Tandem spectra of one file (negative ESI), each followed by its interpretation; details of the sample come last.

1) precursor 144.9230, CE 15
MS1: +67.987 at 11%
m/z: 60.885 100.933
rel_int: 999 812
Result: Likely inorganic or metal-containing ion. This scan alone may not settle the call. (p = 0.78). Retention 11.1 min.

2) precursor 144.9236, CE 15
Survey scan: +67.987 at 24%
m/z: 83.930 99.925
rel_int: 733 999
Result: Likely metal adduct ion. This scan alone may not settle the call. (p = 0.75). Retention 11.2 min.

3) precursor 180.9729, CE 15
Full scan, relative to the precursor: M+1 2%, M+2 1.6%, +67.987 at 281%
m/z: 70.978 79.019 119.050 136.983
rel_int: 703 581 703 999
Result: Tentative composition C3HF3NaO4-. Another ion of the same compound would help confirm this. Some main peaks are unassigned, so the spectrum may be mixed. Retention 11.3 min.

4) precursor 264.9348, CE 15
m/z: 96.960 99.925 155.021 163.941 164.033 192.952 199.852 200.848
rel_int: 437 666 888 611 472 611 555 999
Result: Likely inorganic or metal-containing ion. This scan alone may not settle the call. (p = 0.78) The spectrum may be mixed. Retention 11.3 min.

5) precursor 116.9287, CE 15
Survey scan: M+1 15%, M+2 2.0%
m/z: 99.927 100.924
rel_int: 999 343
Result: Likely inorganic or metal-containing ion. This scan alone may not settle the call. (p = 0.78). Retention 11.3 min.

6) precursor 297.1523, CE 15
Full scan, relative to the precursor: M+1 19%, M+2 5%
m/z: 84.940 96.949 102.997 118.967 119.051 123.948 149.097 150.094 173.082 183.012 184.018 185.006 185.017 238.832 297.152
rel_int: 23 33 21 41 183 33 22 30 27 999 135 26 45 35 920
annotation: - - - - [C8H7O- (loss of C8H18O2S)] - - - - [C8H7O3S- (loss of C8H18)] - - - - [precursor]
Result: Ion C16H25O3S-, likely [M-H]- of C16H26O3S; structure open. This scan alone may not settle the call. (p = 0.93). Retention 11.4 min.
Ranked candidates for C16H26O3S [M-H]-: 0.29 4-decylbenzenesulfonic acid, CCCCCCCCCCc1ccc(S(=O)(=O)O)cc1; 0.03 4-decan-3-ylbenzenesulfonic acid, CCCCCCCC(CC)c1ccc(S(=O)(=O)O)cc1; 0.68 something else

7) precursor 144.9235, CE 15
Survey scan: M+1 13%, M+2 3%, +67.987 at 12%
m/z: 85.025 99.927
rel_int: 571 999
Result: Likely inorganic or metal-containing ion. This scan alone may not settle the call. (p = 0.78). Retention 11.4 min.

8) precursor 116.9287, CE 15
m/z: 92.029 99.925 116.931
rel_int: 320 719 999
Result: Likely inorganic or metal-containing ion. This scan alone may not settle the call. (p = 0.78). Retention 11.5 min.

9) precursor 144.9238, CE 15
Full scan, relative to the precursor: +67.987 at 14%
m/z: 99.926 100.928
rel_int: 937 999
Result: Likely metal adduct ion. This scan alone may not settle the call. (p = 0.76). Retention 11.5 min.

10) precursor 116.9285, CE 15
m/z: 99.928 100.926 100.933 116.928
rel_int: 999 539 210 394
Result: Likely inorganic or metal-containing ion. This scan alone may not settle the call. (p = 0.76). Retention 11.6 min.

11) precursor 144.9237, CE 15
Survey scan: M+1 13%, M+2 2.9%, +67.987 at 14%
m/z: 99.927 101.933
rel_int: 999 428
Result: Likely metal adduct ion. This scan alone may not settle the call. (p = 0.76). Retention 11.7 min.

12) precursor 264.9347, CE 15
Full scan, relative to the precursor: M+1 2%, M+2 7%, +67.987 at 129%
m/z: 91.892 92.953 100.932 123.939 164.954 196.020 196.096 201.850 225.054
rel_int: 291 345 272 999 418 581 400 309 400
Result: Likely inorganic or metal-containing ion. This scan alone may not settle the call. (p = 0.78). Retention 11.8 min.

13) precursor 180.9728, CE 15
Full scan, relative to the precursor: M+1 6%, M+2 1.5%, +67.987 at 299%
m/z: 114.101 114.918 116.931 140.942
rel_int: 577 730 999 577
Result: Likely inorganic or metal-containing ion. (p = 0.80). Retention 11.9 min.

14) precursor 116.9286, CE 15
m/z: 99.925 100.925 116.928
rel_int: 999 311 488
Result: Likely inorganic or metal-containing ion. This scan alone may not settle the call. (p = 0.75). Retention 12.1 min.

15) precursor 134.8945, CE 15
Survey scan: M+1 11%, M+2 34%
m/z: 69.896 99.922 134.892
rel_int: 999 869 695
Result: Likely inorganic or metal-containing ion. This scan alone may not settle the call. (p = 0.78). Retention 12.1 min.

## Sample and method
MS platform: Waters SYNAPT G2-S
